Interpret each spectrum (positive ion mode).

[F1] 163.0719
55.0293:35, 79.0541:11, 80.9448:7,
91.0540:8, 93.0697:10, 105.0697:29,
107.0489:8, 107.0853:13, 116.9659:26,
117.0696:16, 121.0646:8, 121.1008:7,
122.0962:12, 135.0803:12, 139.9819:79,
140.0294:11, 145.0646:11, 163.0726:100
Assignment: Fragments with one fitting formula: 121.0646 C8H9O+, 107.0853 C8H11+, 107.0489 C7H7O+, 93.0697 C7H9+, 91.0540 C7H7+, 79.0541 C6H7+, 55.0293 C2H3N2+. Retention time: 71 s.

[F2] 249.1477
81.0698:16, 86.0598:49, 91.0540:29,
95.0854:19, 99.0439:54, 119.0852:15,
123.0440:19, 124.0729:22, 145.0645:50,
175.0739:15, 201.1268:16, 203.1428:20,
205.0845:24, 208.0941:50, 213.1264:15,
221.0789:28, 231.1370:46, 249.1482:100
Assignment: Ion C15H21O3+, likely [M+H]+ of C15H20O3; structure open. Retention time: 87 s.
Annotated peaks: m/z 81.0698 C6H9+ (loss of C9H12O3); m/z 91.0540 C7H7+ (loss of C8H14O3); m/z 95.0854 C7H11+ (loss of C8H10O3); m/z 99.0439 C5H7O2+ (loss of C10H14O); m/z 119.0852 C9H11+ (loss of C6H10O3); m/z 123.0440 C7H7O2+ (loss of C8H14O); m/z 145.0645 C10H9O+ (loss of C5H12O2); m/z 201.1268 C14H17O+ (loss of CH4O2); m/z 203.1428 C14H19O+ (loss of CH2O2); m/z 213.1264 C15H17O+ (loss of 2 H2O); m/z 231.1370 C15H19O2+ (loss of H2O); m/z 249.1482 C15H21O3+ precursor

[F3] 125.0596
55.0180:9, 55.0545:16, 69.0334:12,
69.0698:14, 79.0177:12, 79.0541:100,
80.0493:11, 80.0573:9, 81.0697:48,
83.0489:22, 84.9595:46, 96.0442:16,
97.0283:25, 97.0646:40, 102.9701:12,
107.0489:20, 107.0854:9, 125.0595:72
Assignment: Ion C7H9O2+, likely [M+H]+ of C7H8O2; structure open. Retention time: 125 s.
Annotated peaks: m/z 55.0180 C3H3O+ (loss of C4H6O); m/z 55.0545 C4H7+ (loss of C3H2O2); m/z 69.0334 C4H5O+ (loss of C3H4O); m/z 69.0698 C5H9+ (loss of C2O2); m/z 79.0177 C5H3O+ (loss of C2H6O); m/z 79.0541 C6H7+ (loss of CH2O2); m/z 81.0697 C6H9+ (loss of CO2); m/z 83.0489 C5H7O+ (loss of C2H2O); m/z 97.0283 C5H5O2+ (loss of C2H4); m/z 97.0646 C6H9O+ (loss of CO); m/z 107.0489 C7H7O+ (loss of H2O); m/z 125.0595 C7H9O2+ precursor

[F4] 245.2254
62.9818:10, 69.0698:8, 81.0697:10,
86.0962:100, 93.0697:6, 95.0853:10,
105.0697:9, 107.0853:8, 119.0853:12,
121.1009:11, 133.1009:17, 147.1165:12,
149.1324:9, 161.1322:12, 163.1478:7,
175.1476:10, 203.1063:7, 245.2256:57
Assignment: Fragments with one fitting formula: 163.1478 C12H19+, 161.1322 C12H17+, 149.1324 C11H17+, 147.1165 C11H15+, 133.1009 C10H13+, 119.0853 C9H11+, 107.0853 C8H11+, 105.0697 C8H9+, 95.0853 C7H11+, 93.0697 C7H9+, 81.0697 C6H9+, 69.0698 C5H9+. Retention time: 126 s.

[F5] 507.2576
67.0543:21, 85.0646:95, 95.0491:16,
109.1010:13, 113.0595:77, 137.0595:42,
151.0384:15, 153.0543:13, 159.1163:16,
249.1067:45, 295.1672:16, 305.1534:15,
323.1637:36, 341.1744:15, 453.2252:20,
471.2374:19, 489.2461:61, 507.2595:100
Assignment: Ion C27H39O9+, likely [M+H]+ of C27H38O9; structure open. Retention time: 212 s.
Annotated peaks: m/z 67.0543 C5H7+; m/z 85.0646 C5H9O+; m/z 95.0491 C6H7O+; m/z 109.1010 C8H13+; m/z 113.0595 C6H9O2+; m/z 137.0595 C8H9O2+; m/z 151.0384 C8H7O3+; m/z 153.0543 C8H9O3+; m/z 159.1163 C12H15+; m/z 341.1744 C21H25O4+ (loss of C6H14O5); m/z 453.2252 C27H33O6+ (loss of 3 H2O); m/z 471.2374 C27H35O7+ (loss of 2 H2O); m/z 489.2461 C27H37O8+ (loss of H2O); m/z 507.2595 C27H39O9+ precursor

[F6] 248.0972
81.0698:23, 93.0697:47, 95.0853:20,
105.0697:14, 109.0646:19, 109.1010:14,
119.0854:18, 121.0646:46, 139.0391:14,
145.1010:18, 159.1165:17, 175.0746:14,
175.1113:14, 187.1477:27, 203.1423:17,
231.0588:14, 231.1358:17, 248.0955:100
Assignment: Unknown. Retention time: 222 s.

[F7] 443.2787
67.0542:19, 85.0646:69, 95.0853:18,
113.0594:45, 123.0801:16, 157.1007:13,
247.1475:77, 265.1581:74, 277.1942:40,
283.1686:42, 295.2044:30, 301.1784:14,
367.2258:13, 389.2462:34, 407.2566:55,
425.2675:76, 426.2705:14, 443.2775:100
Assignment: Best ion formula, uncertain: C27H39O5+. Another ion of the same compound would help confirm this. Retention time: 224 s.
Annotated peaks: m/z 67.0542 C5H7+; m/z 85.0646 C5H9O+; m/z 95.0853 C7H11+; m/z 113.0594 C6H9O2+; m/z 123.0801 C8H11O+; m/z 157.1007 C12H13+; m/z 265.1581 C19H21O+ (loss of C8H18O4); m/z 277.1942 C21H25+ (loss of C6H14O5); m/z 283.1686 C19H23O2+ (loss of C8H16O3); m/z 295.2044 C21H27O+ (loss of C6H12O4); m/z 301.1784 C19H25O3+ (loss of C8H14O2); m/z 367.2258 C24H31O3+ (loss of C3H8O2); m/z 389.2462 C27H33O2+ (loss of 3 H2O); m/z 407.2566 C27H35O3+ (loss of 2 H2O); m/z 425.2675 C27H37O4+ (loss of H2O); m/z 443.2775 C27H39O5+ precursor

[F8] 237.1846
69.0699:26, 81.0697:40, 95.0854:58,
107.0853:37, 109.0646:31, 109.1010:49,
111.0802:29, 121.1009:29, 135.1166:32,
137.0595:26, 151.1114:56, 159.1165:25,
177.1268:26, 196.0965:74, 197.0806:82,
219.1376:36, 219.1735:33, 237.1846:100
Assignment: Ion C15H25O2+, likely [M+H]+ of C15H24O2; structure open. Retention time: 225 s.
Annotated peaks: m/z 69.0699 C5H9+ (loss of C10H16O2); m/z 81.0697 C6H9+ (loss of C9H16O2); m/z 95.0854 C7H11+ (loss of C8H14O2); m/z 107.0853 C8H11+ (loss of C7H14O2); m/z 109.0646 C7H9O+ (loss of C8H16O); m/z 109.1010 C8H13+ (loss of C7H12O2); m/z 111.0802 C7H11O+ (loss of C8H14O); m/z 135.1166 C10H15+ (loss of C5H10O2); m/z 137.0595 C8H9O2+ (loss of C7H16); m/z 151.1114 C10H15O+ (loss of C5H10O); m/z 159.1165 C12H15+ (loss of C3H10O2); m/z 177.1268 C12H17O+ (loss of C3H8O); m/z 219.1735 C15H23O+ (loss of H2O); m/z 237.1846 C15H25O2+ precursor

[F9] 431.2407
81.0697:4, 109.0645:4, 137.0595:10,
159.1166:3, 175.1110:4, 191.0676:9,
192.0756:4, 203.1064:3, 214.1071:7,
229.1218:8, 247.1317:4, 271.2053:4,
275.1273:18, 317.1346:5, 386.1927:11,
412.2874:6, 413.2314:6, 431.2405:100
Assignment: Best ion formula, uncertain: C23H36NaO6+. A better scan would help confirm this. Retention time: 272 s.
Annotated peaks: m/z 81.0697 C6H9+; m/z 109.0645 C7H9O+; m/z 137.0595 C8H9O2+; m/z 159.1166 C12H15+; m/z 175.1110 C12H15O+; m/z 191.0676 C9H12NaO3+; m/z 203.1064 C13H15O2+; m/z 229.1218 C15H17O2+; m/z 247.1317 C15H19O3+ (loss of C8H17NaO3); m/z 271.2053 C19H27O+ (loss of C4H9NaO5); m/z 275.1273 C16H19O4+ (loss of C7H17NaO2); m/z 317.1346 C16H22NaO5+ (loss of C7H14O); m/z 431.2405 C23H36NaO6+ precursor

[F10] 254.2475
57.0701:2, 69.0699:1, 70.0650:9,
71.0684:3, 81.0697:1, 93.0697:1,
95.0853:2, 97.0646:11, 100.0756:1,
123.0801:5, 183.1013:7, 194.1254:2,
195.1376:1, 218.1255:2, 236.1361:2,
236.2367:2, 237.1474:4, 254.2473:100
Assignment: Best ion formula, uncertain: C16H32NO+. Retention time: 295 s.
Annotated peaks: m/z 57.0701 C4H9+ (loss of C12H23NO); m/z 69.0699 C5H9+ (loss of C11H23NO); m/z 70.0650 C4H8N+ (loss of C12H24O); m/z 81.0697 C6H9+ (loss of C10H23NO); m/z 93.0697 C7H9+ (loss of C9H23NO); m/z 95.0853 C7H11+ (loss of C9H21NO); m/z 97.0646 C6H9O+ (loss of C10H23N); m/z 100.0756 C5H10NO+ (loss of C11H22); m/z 123.0801 C8H11O+ (loss of C8H21N); m/z 236.2367 C16H30N+ (loss of H2O); m/z 254.2473 C16H32NO+ precursor

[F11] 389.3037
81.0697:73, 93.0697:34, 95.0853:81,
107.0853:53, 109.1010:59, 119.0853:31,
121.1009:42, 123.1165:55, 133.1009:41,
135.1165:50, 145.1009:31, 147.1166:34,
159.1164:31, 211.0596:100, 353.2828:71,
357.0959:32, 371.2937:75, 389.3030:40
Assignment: Ion C25H41O3+, likely [M+H]+ of C25H40O3; structure open. Retention time: 315 s.
Annotated peaks: m/z 81.0697 C6H9+; m/z 93.0697 C7H9+; m/z 95.0853 C7H11+; m/z 107.0853 C8H11+; m/z 109.1010 C8H13+; m/z 119.0853 C9H11+; m/z 123.1165 C9H15+; m/z 133.1009 C10H13+; m/z 135.1165 C10H15+; m/z 145.1009 C11H13+; m/z 147.1166 C11H15+; m/z 159.1164 C12H15+; m/z 353.2828 C25H37O+ (loss of 2 H2O); m/z 371.2937 C25H39O2+ (loss of H2O); m/z 389.3030 C25H41O3+ precursor

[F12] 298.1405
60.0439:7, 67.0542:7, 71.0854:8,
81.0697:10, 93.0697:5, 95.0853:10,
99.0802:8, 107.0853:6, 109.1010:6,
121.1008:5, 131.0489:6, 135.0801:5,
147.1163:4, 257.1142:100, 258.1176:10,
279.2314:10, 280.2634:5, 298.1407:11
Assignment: Best ion formula, uncertain: C16H21NNaO3+. Another ion of the same compound would help confirm this. Retention time: 347 s.
Annotated peaks: m/z 60.0439 C2H6NO+; m/z 67.0542 C5H7+; m/z 71.0854 C5H11+; m/z 81.0697 C6H9+; m/z 93.0697 C7H9+; m/z 95.0853 C7H11+; m/z 99.0802 C6H11O+ (loss of C10H10NNaO2); m/z 107.0853 C8H11+ (loss of C8H10NNaO3); m/z 109.1010 C8H13+ (loss of C8H8NNaO3); m/z 131.0489 C9H7O+ (loss of C7H14NNaO2); m/z 135.0801 C9H11O+ (loss of C7H10NNaO2); m/z 147.1163 C11H15+ (loss of C5H6NNaO3); m/z 257.1142 C14H18NaO3+ (loss of C2H3N); m/z 298.1407 C16H21NNaO3+ precursor

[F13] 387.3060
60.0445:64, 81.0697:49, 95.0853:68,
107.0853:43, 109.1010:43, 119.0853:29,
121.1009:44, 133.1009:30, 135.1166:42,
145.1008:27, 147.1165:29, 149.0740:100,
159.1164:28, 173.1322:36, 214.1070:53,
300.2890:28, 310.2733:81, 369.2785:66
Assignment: Fragments with one fitting formula: 173.1322 C13H17+, 159.1164 C12H15+, 147.1165 C11H15+, 145.1008 C11H13+, 135.1166 C10H15+, 133.1009 C10H13+, 119.0853 C9H11+, 109.1010 C8H13+, 107.0853 C8H11+, 95.0853 C7H11+, 81.0697 C6H9+, 60.0445 C2H6NO+. Retention time: 436 s.

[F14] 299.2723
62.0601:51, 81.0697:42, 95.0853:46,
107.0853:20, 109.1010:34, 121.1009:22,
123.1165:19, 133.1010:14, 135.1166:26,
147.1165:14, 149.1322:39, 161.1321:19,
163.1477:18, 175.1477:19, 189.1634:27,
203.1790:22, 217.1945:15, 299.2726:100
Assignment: Composition C22H35+; not identified further. Retention time: 459 s.
Annotated peaks: m/z 81.0697 C6H9+; m/z 95.0853 C7H11+; m/z 107.0853 C8H11+ (loss of C14H24); m/z 109.1010 C8H13+ (loss of C14H22); m/z 123.1165 C9H15+ (loss of C13H20); m/z 133.1010 C10H13+ (loss of C12H22); m/z 135.1166 C10H15+ (loss of C12H20); m/z 147.1165 C11H15+ (loss of C11H20); m/z 149.1322 C11H17+ (loss of C11H18); m/z 161.1321 C12H17+ (loss of C10H18); m/z 163.1477 C12H19+ (loss of C10H16); m/z 175.1477 C13H19+ (loss of C9H16); m/z 189.1634 C14H21+ (loss of C8H14); m/z 203.1790 C15H23+ (loss of C7H12); m/z 217.1945 C16H25+ (loss of C6H10); m/z 299.2726 C22H35+ precursor

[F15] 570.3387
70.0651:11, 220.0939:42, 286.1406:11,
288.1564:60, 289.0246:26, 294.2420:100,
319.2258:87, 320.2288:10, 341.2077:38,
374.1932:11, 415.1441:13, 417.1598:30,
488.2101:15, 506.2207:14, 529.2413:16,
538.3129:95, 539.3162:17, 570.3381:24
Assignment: Mass differences fit CH4O to 538.3129. Fragments with one fitting formula: 70.0651 C4H8N+. Candidate ion formulas, none certain: C26H53NO10P+, score 0.31; C31H49NNaO7+, score 0.09. Retention time: 483 s.

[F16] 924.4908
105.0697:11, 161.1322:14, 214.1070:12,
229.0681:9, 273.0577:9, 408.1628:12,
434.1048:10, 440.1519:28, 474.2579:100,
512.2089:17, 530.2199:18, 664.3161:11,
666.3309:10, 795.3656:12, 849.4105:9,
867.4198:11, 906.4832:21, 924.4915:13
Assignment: Fragments with one fitting formula: 161.1322 C12H17+, 105.0697 C8H9+. Retention time: 498 s.

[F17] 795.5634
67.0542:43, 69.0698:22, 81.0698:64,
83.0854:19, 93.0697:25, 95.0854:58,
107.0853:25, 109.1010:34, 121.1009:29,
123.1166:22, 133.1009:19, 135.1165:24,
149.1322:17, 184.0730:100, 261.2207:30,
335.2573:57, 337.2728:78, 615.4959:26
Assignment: Fragments with one fitting formula: 149.1322 C11H17+, 135.1165 C10H15+, 133.1009 C10H13+, 123.1166 C9H15+, 109.1010 C8H13+, 107.0853 C8H11+, 95.0854 C7H11+, 93.0697 C7H9+, 83.0854 C6H11+, 81.0698 C6H9+, 69.0698 C5H9+, 67.0542 C5H7+. Retention time: 508 s.

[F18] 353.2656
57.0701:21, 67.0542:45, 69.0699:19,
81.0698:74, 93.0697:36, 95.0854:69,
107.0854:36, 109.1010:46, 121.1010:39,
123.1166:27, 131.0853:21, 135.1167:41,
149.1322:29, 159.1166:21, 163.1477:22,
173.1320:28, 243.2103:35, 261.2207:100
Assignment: Fragments with one fitting formula: 149.1322 C11H17+, 135.1167 C10H15+, 131.0853 C10H11+, 123.1166 C9H15+, 109.1010 C8H13+, 107.0854 C8H11+, 95.0854 C7H11+, 93.0697 C7H9+, 81.0698 C6H9+, 69.0699 C5H9+, 67.0542 C5H7+, 57.0701 C4H9+. Candidate ion formulas, none certain: C19H38NaO4+, score 0.13. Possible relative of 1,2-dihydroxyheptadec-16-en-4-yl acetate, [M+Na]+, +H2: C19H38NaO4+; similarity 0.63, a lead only. Retention time: 522 s.

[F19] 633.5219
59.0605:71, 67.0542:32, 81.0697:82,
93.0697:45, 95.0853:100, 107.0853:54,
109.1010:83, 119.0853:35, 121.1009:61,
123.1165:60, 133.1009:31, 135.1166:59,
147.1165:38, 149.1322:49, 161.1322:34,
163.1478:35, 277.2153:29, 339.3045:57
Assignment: Candidate ion formulas, none certain: C43H69O3+, score 0.80. Top candidate: [M+H]+ of C43H68O3. If C43H69O3+: peaks explained: 339.3045 C25H39+, 277.2153 C18H29O2+, 163.1478 C12H19+, 161.1322 C12H17+, 149.1322 C11H17+, 147.1165 C11H15+, 135.1166 C10H15+, 133.1009 C10H13+, 123.1165 C9H15+, 119.0853 C9H11+, 109.1010 C8H13+, 107.0853 C8H11+, 95.0853 C7H11+, 93.0697 C7H9+, 81.0697 C6H9+, 67.0542 C5H7+. Retention time: 583 s.

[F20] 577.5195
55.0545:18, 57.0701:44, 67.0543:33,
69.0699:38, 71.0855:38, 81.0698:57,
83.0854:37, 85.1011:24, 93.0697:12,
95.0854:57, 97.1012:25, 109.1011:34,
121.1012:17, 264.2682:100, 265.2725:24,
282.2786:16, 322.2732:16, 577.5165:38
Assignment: Best ion formula, uncertain: C37H69O4+. Retention time: 630 s.
Annotated peaks: m/z 55.0545 C4H7+; m/z 57.0701 C4H9+; m/z 67.0543 C5H7+; m/z 69.0699 C5H9+; m/z 71.0855 C5H11+; m/z 81.0698 C6H9+; m/z 83.0854 C6H11+; m/z 85.1011 C6H13+; m/z 93.0697 C7H9+; m/z 95.0854 C7H11+; m/z 97.1012 C7H13+; m/z 109.1011 C8H13+; m/z 577.5165 C37H69O4+ precursor

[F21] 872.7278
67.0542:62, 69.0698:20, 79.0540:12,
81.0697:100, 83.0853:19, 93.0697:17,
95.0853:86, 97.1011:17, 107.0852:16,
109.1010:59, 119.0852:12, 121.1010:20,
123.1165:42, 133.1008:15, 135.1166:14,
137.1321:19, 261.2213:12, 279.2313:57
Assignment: Fragments with one fitting formula: 137.1321 C10H17+, 135.1166 C10H15+, 133.1008 C10H13+, 123.1165 C9H15+, 119.0852 C9H11+, 109.1010 C8H13+, 107.0852 C8H11+, 97.1011 C7H13+, 95.0853 C7H11+, 93.0697 C7H9+, 83.0853 C6H11+, 81.0697 C6H9+, 79.0540 C6H7+, 69.0698 C5H9+, 67.0542 C5H7+. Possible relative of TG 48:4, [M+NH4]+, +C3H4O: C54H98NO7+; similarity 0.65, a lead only. Retention time: 646 s.

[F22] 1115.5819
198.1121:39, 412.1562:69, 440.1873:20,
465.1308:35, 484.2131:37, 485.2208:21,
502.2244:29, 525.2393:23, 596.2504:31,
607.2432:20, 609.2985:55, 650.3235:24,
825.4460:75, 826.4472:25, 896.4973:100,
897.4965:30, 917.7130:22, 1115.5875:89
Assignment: No annotation. Retention time: 664 s.

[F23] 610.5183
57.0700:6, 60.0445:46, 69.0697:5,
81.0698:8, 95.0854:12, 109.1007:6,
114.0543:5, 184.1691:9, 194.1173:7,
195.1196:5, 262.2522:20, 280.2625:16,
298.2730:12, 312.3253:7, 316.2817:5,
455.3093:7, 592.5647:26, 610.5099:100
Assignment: Fragments with one fitting formula: 114.0543 C5H8NO2+, 109.1007 C8H13+, 95.0854 C7H11+, 81.0698 C6H9+, 69.0697 C5H9+, 60.0445 C2H6NO+, 57.0700 C4H9+. Retention time: 696 s.

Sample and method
Species: Alternaria
MS platform: Q Exactive
Preparation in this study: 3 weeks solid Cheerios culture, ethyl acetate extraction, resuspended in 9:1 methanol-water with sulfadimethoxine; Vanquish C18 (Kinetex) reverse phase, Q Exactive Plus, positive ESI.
Time: 3 weeks
Extract: ethyl acetate
Material: fungal culture extract
Method: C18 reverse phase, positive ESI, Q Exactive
Project: Chemical and Genetic Fungal Diversity
Keywords: LCMS, ALTERNARIA
MassIVE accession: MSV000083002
